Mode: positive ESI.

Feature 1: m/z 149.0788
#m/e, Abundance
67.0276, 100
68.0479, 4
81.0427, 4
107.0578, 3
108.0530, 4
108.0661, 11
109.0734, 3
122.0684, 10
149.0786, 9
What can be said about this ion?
Mass differences fit HCN to 122.0684. Fragments with one fitting formula: 67.0276 C3H3N2+. No confident formula. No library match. RT 535 s.

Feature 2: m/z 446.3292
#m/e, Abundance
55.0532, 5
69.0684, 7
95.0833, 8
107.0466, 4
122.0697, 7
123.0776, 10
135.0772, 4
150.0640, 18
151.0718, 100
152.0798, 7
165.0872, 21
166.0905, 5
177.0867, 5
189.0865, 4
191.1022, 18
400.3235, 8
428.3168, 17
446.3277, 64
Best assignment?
Mass differences fit H2O to 428.3168. Fragments with one fitting formula: 69.0684 C5H9+. No confident formula. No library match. RT 537 s.

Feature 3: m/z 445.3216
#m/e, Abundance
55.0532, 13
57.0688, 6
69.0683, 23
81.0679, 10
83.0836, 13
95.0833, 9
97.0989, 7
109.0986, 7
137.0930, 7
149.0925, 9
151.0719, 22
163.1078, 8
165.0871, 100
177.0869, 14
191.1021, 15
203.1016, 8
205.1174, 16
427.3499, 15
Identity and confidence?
Fragments with one fitting formula: 69.0683 C5H9+, 57.0688 C4H9+, 55.0532 C4H7+. No confident formula. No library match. RT 537 s.

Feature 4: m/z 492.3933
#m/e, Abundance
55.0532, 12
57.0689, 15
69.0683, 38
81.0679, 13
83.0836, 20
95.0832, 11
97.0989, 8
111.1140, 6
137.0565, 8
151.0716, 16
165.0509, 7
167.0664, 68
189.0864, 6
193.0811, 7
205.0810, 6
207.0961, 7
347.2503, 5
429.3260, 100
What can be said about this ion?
Fragments with one fitting formula: 69.0683 C5H9+, 57.0689 C4H9+, 55.0532 C4H7+. No confident formula. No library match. RT 537 s.

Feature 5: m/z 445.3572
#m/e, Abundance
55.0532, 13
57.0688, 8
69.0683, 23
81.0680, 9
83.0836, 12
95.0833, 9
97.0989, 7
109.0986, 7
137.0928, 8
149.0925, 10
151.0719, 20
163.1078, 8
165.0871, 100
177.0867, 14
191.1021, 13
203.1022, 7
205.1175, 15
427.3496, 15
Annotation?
Fragments with one fitting formula: 69.0683 C5H9+, 57.0688 C4H9+, 55.0532 C4H7+. No confident formula. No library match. RT 538 s.

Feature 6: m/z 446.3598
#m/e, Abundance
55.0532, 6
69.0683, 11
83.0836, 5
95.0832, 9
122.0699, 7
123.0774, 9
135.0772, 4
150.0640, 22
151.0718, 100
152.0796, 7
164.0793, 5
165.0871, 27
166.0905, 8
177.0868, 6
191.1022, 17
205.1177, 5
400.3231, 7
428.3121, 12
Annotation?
Ion formula probably C28H48NO3+. Another ion of the same compound would help confirm this. Some main peaks are unassigned, so the spectrum may be mixed. RT 538 s.

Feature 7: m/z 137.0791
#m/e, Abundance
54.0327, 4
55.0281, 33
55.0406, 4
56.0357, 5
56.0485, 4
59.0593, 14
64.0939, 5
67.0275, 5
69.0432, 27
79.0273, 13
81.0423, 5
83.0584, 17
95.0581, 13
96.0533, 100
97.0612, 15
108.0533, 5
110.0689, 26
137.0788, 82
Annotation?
Mass differences fit HCN to 110.0689. Fragments with one fitting formula: 69.0432 C3H5N2+, 67.0275 C3H3N2+, 59.0593 C2H7N2+, 55.0281 C2H3N2+. No confident formula. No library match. RT 539 s.

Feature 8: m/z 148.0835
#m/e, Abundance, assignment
64.9258, 3, 
66.0324, 30, 
67.0276, 12, 
80.0475, 6, C3H7NNa+ loss of C3H4N2
105.0674, 6, 
107.0578, 74, C4H8N2Na+ loss of C2H3N
108.0533, 2, 
108.0657, 5, 
121.0730, 3, C5H10N2Na+ loss of HCN
122.0682, 2, 
123.9614, 5, 
124.9652, 3, 
125.0682, 4, 
148.0834, 100, precursor
What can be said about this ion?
Ion formula probably C6H11N3Na+. Another ion of the same compound would help confirm this. RT 540 s.

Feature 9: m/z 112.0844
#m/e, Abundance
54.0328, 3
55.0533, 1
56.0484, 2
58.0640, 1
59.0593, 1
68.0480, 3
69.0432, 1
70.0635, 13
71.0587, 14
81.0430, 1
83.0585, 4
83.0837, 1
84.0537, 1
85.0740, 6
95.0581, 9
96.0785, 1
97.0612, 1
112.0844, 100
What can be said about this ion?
Mass differences fit NH3 to 95.0581, HCN to 85.0740. Fragments with one fitting formula: 71.0587 C3H7N2+, 70.0635 C4H8N+, 69.0432 C3H5N2+, 59.0593 C2H7N2+, 58.0640 C3H8N+, 56.0484 C3H6N+, 54.0328 C3H4N+. No confident formula. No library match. RT 540 s.

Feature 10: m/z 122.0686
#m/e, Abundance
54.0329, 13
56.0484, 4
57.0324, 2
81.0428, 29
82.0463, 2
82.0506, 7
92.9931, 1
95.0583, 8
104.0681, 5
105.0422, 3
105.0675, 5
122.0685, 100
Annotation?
Mass differences fit HCN to 95.0583. Fragments with one fitting formula: 57.0324 C3H5O+, 56.0484 C3H6N+, 54.0329 C3H4N+. Candidate ion formulas, none certain: C4H9N3Na+ (74% of fragment height). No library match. RT 543 s.

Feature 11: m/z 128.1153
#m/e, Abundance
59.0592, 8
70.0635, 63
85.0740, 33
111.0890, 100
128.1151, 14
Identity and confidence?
Mass differences fit NH3 to 111.0890. Fragments with one fitting formula: 70.0635 C4H8N+, 59.0592 C2H7N2+. No confident formula. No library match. RT 547 s.

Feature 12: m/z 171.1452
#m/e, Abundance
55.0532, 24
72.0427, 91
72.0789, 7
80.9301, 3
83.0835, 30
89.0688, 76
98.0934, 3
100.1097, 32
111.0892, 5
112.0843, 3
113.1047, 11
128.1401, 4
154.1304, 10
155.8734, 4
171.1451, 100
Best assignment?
No confident formula. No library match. RT 548 s.

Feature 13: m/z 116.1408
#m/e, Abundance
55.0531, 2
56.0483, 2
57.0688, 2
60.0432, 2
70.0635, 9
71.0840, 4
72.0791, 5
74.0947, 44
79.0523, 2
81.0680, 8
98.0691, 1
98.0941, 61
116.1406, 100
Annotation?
Mass differences fit C3H6 to 74.0947. Fragments with one fitting formula: 71.0840 C5H11+. No confident formula. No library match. RT 549 s.

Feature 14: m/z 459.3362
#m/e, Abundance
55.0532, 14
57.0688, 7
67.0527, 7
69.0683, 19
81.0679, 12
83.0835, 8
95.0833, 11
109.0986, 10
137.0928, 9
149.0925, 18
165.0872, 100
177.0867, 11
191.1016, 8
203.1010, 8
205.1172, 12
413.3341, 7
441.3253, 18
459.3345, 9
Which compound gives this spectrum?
Mass differences fit H2O to 441.3253. Fragments with one fitting formula: 69.0683 C5H9+, 57.0688 C4H9+, 55.0532 C4H7+. No confident formula. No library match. RT 549 s.

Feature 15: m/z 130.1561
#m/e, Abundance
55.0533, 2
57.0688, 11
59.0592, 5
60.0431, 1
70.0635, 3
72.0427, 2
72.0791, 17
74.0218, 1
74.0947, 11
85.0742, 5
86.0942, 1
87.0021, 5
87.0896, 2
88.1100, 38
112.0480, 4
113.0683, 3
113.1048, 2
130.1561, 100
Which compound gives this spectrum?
Mass differences fit C3H6 to 88.1100. Fragments with one fitting formula: 74.0947 C4H12N+, 72.0791 C4H10N+, 57.0688 C4H9+. No confident formula. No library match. RT 549 s.

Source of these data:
Sample origin: Mus musculus
Instrument: Q Exactive
Project: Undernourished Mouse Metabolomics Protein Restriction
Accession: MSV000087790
